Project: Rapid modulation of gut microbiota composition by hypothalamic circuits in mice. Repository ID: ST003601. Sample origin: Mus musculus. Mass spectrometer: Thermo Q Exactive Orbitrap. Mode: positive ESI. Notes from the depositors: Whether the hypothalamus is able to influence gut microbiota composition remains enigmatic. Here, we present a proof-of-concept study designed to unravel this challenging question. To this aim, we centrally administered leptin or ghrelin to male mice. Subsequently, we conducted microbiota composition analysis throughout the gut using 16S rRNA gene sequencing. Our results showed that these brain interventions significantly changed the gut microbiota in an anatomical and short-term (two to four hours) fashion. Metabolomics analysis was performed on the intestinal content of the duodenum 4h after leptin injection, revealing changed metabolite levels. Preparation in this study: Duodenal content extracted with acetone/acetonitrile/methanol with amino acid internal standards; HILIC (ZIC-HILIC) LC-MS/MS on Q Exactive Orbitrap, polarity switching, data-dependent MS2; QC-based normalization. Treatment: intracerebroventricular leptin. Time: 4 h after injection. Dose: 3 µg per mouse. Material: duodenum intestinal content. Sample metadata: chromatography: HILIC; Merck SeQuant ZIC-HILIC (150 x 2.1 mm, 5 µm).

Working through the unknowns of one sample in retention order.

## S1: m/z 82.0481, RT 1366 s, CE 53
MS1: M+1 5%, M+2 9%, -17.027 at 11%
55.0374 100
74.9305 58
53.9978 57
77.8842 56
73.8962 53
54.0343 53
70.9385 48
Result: The ion is C4H5N2+. What was isolated is the M+1 isotope of that ion.

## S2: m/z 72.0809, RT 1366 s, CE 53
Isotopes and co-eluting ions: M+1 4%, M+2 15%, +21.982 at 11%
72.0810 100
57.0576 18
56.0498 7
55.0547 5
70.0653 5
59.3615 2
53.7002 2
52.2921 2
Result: The ion is C4H10N+.
Peaks:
- 55.0547 C4H7+ (loss of NH3)
- 56.0498 C3H6N+ (loss of CH4)
- 72.0810 C4H10N+ precursor

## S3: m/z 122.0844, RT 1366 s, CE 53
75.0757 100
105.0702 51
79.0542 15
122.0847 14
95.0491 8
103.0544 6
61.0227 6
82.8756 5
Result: By mass alone: 79.0542 C6H7+. Formula: undetermined. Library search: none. The spectrum may be mixed.

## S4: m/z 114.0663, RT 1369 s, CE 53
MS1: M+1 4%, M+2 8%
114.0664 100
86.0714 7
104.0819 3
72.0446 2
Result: [M+H]+ of C4H7N3O, probably Creatinine, CN1CC(=O)NC1=N.
Chance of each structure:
- Creatinine, CN1CC(=O)NC1=N as [M+H]+: 71%
- Creatine, CN(CC(=O)O)C(=N)N as [M+H-H2O]+: 5%
- something else: 24%
Peaks:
- 72.0446 C3H6NO+ (loss of CH2N2)
- 86.0714 C3H8N3+ (loss of CO)
- 114.0664 C4H8N3O+ precursor

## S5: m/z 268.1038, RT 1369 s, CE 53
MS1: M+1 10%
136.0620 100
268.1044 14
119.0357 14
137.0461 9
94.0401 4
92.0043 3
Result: [M+H]+ of C10H13N5O4, probably Adenosine, Nc1ncnc2c1ncn2C1OC(CO)C(O)C1O.
Chance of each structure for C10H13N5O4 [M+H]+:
- Adenosine, Nc1ncnc2c1ncn2C1OC(CO)C(O)C1O: 84%
- something else: 16%
Peaks:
- 119.0357 C5H3N4+ (loss of C5H11NO4)
- 136.0620 C5H6N5+ protonated adenine
- 137.0461 C5H5N4O+ (loss of C5H9NO3)
- 268.1044 C10H14N5O4+ precursor

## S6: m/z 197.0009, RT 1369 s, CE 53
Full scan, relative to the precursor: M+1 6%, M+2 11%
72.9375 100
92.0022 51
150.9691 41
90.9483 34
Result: Likely inorganic or metal-containing ion.

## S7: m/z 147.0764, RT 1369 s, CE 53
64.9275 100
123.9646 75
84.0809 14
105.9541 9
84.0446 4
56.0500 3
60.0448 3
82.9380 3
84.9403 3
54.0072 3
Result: The ion is C5H11N2O3+. Much of the strong signal is not assigned to this ion. The spectrum may be mixed.

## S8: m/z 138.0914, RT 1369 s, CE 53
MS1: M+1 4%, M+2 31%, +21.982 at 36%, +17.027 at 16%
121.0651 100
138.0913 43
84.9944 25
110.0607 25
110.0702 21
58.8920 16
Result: C8H12NO+; most likely C8H11NO as [M+H]+. No structure assigned.
Chance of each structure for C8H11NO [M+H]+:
- Tyramine, NCCc1ccc(O)cc1: 27%
- 2-(6-aminocyclohexa-2,4-dien-1-ylidene)ethanol, NC1C=CC=CC1=CCO: 4%
- something else: 69%
Peaks:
- 110.0607 C6H8NO+ (loss of C2H4)
- 121.0651 C8H9O+ (loss of NH3)
- 138.0913 C8H12NO+ precursor

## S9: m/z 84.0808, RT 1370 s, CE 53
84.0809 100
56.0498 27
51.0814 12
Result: C5H10N+; most likely C5H9N as [M+H]+. No structure assigned. The spectrum may be mixed.
Peaks:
- 56.0498 C3H6N+ (loss of C2H4)
- 84.0809 C5H10N+ precursor

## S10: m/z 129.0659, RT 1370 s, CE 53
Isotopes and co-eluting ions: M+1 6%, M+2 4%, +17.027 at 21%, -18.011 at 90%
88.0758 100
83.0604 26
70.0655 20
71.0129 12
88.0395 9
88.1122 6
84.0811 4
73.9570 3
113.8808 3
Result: C5H9N2O2+; most likely C5H8N2O2 as [M+H]+. No structure assigned. Much of the strong signal is not assigned to this ion.

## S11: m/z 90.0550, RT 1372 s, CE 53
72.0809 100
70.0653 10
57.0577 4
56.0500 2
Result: The ion is C3H8NO2+. Much of the strong signal is not assigned to this ion. The spectrum may be mixed.

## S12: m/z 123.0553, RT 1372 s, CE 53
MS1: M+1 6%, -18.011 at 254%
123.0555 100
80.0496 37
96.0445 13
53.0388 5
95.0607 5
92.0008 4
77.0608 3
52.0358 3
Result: [M+H]+ of C6H6N2O, probably Nicotinamide, NC(=O)c1cccnc1. Class: Pyridines and derivatives.
Chance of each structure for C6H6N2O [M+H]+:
- Nicotinamide, NC(=O)c1cccnc1: 89%
- Isonicotinamide, NC(=O)c1ccncc1: 4%
- something else: 7%
Peaks:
- 53.0388 C4H5+ (loss of C2H2N2O)
- 80.0496 C5H6N+ (loss of HNCO)
- 95.0607 C5H7N2+ (loss of CO)
- 96.0445 C5H6NO+ (loss of HCN)
- 123.0555 C6H7N2O+ precursor

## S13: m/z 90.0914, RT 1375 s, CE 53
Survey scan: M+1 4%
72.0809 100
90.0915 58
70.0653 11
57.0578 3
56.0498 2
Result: [M+H]+ of C4H11NO, probably Dimethylethanolamine, CN(C)CCO. Class: Organonitrogen compounds.
Chance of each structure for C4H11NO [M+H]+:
- Dimethylethanolamine, CN(C)CCO: 77%
- something else: 23%
Peaks:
- 72.0809 C4H10N+ (loss of H2O)
- 90.0915 C4H12NO+ precursor

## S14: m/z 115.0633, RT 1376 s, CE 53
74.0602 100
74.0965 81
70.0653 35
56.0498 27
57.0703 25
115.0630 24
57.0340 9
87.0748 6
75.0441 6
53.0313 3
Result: By mass alone: 75.0441 C3H7O2+, 74.0602 C3H8NO+, 70.0653 C4H8N+, 57.0703 C4H9+, 57.0340 C3H5O+, 56.0498 C3H6N+. Often a marker: 70.0653 (proline immonium); isomers are possible. Formula: undetermined. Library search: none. The spectrum may be mixed.

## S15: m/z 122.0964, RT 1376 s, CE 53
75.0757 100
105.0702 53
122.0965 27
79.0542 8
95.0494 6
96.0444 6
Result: The ion is C8H12N+. Much of the strong signal is not assigned to this ion. The spectrum may be mixed.

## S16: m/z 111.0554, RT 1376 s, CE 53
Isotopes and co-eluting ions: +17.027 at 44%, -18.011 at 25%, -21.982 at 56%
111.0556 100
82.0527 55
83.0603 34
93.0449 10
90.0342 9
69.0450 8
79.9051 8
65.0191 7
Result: [M+H]+ of C5H6N2O, probably Imidazole-4-acetaldehyde, O=CCc1c[nH]cn1.
Chance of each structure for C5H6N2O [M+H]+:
- Imidazole-4-acetaldehyde, O=CCc1c[nH]cn1: 79%
- something else: 21%
Peaks:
- 69.0450 C3H5N2+ (loss of C2H2O)
- 83.0603 C4H7N2+ (loss of CO)
- 93.0449 C5H5N2+ (loss of H2O)
- 111.0556 C5H7N2O+ precursor

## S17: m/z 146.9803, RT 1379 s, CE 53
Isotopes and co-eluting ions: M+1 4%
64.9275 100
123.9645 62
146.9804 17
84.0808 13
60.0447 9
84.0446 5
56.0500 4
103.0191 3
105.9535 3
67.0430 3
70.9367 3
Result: Likely inorganic or metal-containing ion.

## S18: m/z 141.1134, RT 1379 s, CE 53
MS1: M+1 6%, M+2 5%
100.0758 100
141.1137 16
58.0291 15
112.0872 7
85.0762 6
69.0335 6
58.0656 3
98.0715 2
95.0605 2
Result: The ion is C6H13N4+.

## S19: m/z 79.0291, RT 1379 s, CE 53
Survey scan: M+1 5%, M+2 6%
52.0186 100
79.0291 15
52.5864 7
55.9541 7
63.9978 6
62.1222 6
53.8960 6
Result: C4H3N2+; most likely C4H2N2 as [M+H]+. No structure assigned.
Chance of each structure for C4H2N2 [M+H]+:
- fumaronitrile, N#CC=CC#N: 30%
- 2-methylidenepropanedinitrile, C=C(C#N)C#N: 4%
- something else: 66%
Peaks:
- 52.0186 C3H2N+ (loss of HCN)
- 79.0291 C4H3N2+ precursor
